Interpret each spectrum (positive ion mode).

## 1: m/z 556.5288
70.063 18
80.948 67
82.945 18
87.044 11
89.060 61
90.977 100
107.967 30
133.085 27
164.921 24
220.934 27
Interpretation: Reads as inorganic or metal-containing ion. Estimated probability 0.80. Eluted at 20.1 min.

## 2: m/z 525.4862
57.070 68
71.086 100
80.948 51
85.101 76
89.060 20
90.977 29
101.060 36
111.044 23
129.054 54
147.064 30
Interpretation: Tentative composition C33H65O4+. Class: Fatty Acyls. Estimated probability 0.79. Eluted at 20.6 min.
Peaks: 57.070 C4H9+ | 71.086 C5H11+ | 85.101 C6H13+ | 101.060 C5H9O2+ | 111.044 C6H7O2+ | 129.054 C6H9O3+ | 147.064 C6H11O4+

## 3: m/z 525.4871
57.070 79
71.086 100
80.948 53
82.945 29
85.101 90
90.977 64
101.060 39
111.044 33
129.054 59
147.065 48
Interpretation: Tentative composition C33H65O4+. Estimated probability 0.79. Eluted at 20.0 min.
Peaks: 57.070 C4H9+ | 71.086 C5H11+ | 85.101 C6H13+ | 101.060 C5H9O2+ | 111.044 C6H7O2+ | 129.054 C6H9O3+ | 147.065 C6H11O4+

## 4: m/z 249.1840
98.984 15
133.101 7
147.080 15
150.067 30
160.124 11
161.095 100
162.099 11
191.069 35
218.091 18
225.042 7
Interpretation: Tentative composition C16H25O2+. This spectrum alone may not be enough to confirm it. Estimated probability 0.76. Eluted at 20.8 min.
Peaks: 133.101 C10H13+ | 147.080 C10H11O+ | 150.067 C9H10O2+• | 160.124 C12H16+• | 161.095 C11H13O+ (loss of C5H12O)

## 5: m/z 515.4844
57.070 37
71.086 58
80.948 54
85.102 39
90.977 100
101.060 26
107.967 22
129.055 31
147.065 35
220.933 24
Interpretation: Small ions: 129.055 C6H9O3+, 101.060 C5H9O2+, 85.102 C6H13+, 71.086 C5H11+, 57.070 C4H9+. Eluted at 20.8 min.

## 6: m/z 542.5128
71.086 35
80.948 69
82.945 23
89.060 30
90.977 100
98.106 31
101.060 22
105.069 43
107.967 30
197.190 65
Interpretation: Tentative composition C33H68NO4+. This ion alone may not settle the call. Estimated probability 0.75. Eluted at 20.6 min.
Peaks: 71.086 C5H11+ | 101.060 C5H9O2+ | 105.069 C8H9+ | 197.190 C13H25O+

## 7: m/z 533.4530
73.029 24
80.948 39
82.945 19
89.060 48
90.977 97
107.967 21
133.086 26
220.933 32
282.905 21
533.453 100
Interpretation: Ion formula C32H62NaO4+; adduct and structure open. This ion alone may not settle the call. Much of the strong signal is not assigned to this ion. Eluted at 20.3 min.

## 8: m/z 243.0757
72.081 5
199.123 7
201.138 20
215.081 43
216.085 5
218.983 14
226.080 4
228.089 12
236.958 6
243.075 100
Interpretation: Neutral losses: CO to 215.081. Small ions: 72.081 C4H10N+. Eluted at 20.1 min.

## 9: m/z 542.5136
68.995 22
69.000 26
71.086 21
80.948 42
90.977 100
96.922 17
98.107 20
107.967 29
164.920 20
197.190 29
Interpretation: Small ions: 71.086 C5H11+. Eluted at 20.0 min.

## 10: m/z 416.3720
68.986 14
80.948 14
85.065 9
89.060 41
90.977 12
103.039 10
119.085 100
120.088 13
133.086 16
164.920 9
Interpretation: Tentative composition C24H50NO4+. Estimated probability 0.71. Eluted at 20.8 min.
Peaks: 85.065 C5H9O+ | 103.039 C4H7O3+ | 119.085 C9H11+

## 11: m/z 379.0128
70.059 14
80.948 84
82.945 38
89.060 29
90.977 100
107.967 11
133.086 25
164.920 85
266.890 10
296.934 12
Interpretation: Reads as inorganic or metal-containing ion. Estimated probability 0.80. Eluted at 19.8 min.

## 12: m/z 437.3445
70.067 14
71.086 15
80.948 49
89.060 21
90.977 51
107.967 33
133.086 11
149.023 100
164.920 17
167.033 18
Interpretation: Small ions: 133.086 C6H13O3+, 89.060 C4H9O2+, 71.086 C5H11+. Often a marker: 89.060 (polyethylene glycol unit); isomers are possible. Eluted at 20.4 min.

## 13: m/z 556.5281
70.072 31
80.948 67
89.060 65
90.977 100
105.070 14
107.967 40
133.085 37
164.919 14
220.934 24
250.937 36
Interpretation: Reads as inorganic or metal-containing ion. Estimated probability 0.80. Eluted at 20.8 min.

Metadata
Species: Mus musculus
Acquired on: Q Exactive Plus
Study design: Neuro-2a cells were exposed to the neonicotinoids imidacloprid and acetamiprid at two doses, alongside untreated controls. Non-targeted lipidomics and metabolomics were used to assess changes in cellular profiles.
Strain: Neuro-2a
Material: cells
Treatment: acetamiprid
Data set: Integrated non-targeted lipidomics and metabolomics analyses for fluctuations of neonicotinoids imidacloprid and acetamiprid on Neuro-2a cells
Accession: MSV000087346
